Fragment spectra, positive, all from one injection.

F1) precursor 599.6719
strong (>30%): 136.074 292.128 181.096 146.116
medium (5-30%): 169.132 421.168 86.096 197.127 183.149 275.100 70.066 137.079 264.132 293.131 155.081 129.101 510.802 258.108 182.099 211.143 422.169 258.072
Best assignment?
Fragments with one fitting formula: 86.096 C5H12N+, 70.066 C4H8N+. Possible markers: 86.096 (leucine or isoleucine immonium). No confident formula. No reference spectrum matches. tR 277 s.

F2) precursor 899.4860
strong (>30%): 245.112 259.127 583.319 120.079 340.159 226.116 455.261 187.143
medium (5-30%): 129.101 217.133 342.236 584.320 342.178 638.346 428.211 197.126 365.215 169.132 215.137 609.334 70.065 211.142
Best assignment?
Fragments with one fitting formula: 70.065 C4H8N+. Possible markers: 70.065 (proline immonium). No confident formula. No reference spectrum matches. tR 288 s.

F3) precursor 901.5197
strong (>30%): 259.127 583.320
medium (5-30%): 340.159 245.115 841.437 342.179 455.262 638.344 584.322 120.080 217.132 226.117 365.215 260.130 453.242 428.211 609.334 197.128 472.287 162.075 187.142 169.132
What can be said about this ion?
No confident formula. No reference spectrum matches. tR 289 s.

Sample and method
Sample origin: Mus musculus
MS platform: impact
Preparation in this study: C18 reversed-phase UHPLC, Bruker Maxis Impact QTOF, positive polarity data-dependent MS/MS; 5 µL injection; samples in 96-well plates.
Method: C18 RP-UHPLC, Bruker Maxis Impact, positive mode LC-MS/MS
